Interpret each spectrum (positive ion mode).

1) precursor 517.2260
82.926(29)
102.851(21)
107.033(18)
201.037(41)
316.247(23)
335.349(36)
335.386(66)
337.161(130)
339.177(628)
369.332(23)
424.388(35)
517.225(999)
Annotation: The ion is C22H38NaO12+. A better scan would help confirm this. Retention 226 s.
Annotated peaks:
- 201.037 C6H10NaO6+
- 337.161 C16H26NaO6+
- 339.177 C16H28NaO6+
- 517.225 C22H38NaO12+ (precursor)

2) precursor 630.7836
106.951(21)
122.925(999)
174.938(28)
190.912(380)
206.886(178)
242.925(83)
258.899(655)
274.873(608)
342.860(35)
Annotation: Reads as inorganic or metal-containing ion. Retention 107 s.

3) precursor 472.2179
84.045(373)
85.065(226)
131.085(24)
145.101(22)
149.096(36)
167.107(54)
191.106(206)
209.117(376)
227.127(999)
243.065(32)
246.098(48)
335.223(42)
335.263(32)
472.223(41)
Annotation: Best ion formula, uncertain: C20H35NNaO10+. Another ion of the same compound would help confirm this. Retention 247 s.
Annotated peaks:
- 84.045 C4H6NO+
- 85.065 C5H9O+
- 167.107 C10H15O2+
- 191.106 C12H15O2+
- 209.117 C12H17O3+
- 227.127 C12H19O4+
- 246.098 C10H16NO6+

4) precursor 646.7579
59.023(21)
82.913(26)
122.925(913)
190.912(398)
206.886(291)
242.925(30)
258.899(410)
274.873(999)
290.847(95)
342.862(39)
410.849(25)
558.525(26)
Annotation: Reads as inorganic or metal-containing ion. Retention 108 s.

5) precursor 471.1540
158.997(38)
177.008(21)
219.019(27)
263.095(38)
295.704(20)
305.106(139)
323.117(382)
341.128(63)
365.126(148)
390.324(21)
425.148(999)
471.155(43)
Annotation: Precursor loses CH2O2 to 425.148. Formula candidates: C19H27N4O8S+ (74% of fragment height). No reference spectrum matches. Retention 235 s.

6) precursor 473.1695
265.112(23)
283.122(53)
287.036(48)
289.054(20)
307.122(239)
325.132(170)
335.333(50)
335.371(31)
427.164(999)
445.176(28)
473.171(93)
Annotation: Precursor loses CH2O2 to 427.164. Formula candidates: C19H29N4O8S+ (79% of fragment height). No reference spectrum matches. Retention 234 s.

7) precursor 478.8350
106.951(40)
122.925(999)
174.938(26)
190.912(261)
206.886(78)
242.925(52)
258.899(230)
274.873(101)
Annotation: Reads as inorganic or metal-containing ion. Retention 107 s.

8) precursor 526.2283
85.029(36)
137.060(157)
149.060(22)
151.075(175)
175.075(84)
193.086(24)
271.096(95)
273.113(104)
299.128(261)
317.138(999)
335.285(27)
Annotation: [M+NH4]+ of C25H32O11; a weak lead is 4,7'-Epoxy-3'-methoxy-4',5,9,9'-lignanetetrol 9'-glucoside, COc1cc(C2Oc3c(O)cc(CCCO)cc3C2COC2OC(CO)C(O)C(O)C2O)ccc1O or something close to it. Retention 247 s.
Candidates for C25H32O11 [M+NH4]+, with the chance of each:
- 4,7'-Epoxy-3'-methoxy-4',5,9,9'-lignanetetrol 9'-glucoside, COc1cc(C2Oc3c(O)cc(CCCO)cc3C2COC2OC(CO)C(O)C(O)C2O)ccc1O 28%
- Massonianoside D, COc1cc(C2Oc3c(O)cc(CCCO)cc3C2CO)ccc1OC1OC(CO)C(O)C(O)C1O 4%
- other 68%
Annotated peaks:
- 137.060 C8H9O2+
- 151.075 C9H11O2+
- 175.075 C11H11O2+
- 271.096 C16H15O4+
- 273.113 C16H17O4+
- 299.128 C18H19O4+
- 317.138 C18H21O5+

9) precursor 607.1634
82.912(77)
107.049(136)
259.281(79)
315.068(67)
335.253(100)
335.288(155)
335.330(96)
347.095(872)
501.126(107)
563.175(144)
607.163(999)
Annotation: Best ion formula, uncertain: C26H32NaO15+. Retention 250 s.
Annotated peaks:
- 107.049 C7H7O+
- 315.068 C11H16NaO9+
- 347.095 C12H20NaO10+
- 501.126 C21H25O14+
- 563.175 C25H32NaO13+
- 607.163 C26H32NaO15+ (precursor)

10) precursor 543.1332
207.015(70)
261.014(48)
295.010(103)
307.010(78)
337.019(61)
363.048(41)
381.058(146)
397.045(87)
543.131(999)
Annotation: Best ion formula, uncertain: C21H28NaO15+. A better scan would help confirm this. Retention 109 s.
Annotated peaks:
- 207.015 C6H7O8+
- 295.010 C12H7O9+
- 543.131 C21H28NaO15+ (precursor)

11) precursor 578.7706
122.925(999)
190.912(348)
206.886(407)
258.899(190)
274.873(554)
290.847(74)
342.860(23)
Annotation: Reads as inorganic or metal-containing ion. Retention 108 s.

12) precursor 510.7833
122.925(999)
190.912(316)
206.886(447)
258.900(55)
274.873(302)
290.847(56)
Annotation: Reads as inorganic or metal-containing ion. Retention 107 s.

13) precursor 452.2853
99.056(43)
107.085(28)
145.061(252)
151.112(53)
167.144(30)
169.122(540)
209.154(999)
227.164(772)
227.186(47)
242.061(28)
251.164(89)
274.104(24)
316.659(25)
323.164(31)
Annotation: Best ion formula, uncertain: C21H42NO9+. Retention 252 s.
Annotated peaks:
- 151.112 C10H15O+
- 169.122 C10H17O2+
- 209.154 C13H21O2+
- 227.164 C13H23O3+

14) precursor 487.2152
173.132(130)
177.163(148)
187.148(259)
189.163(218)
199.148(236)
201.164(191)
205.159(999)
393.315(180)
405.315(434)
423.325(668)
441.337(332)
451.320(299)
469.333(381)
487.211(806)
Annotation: Fragments with one fitting formula: 173.132 C13H17+. No confident formula. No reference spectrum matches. Retention 254 s.

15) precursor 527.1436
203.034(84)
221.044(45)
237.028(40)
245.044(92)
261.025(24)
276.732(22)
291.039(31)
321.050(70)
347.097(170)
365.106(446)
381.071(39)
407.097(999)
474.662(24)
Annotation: Best ion formula, uncertain: C19H28NO16+. The selected precursor is its M+1 isotope peak. Retention 110 s.

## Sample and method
Sample origin: Origanum
Acquired on: Orbitrap Fusion
Material: flower
Setting: botanical garden, adult live plants
Dataset: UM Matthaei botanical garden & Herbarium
Tags: Plant peptides
MassIVE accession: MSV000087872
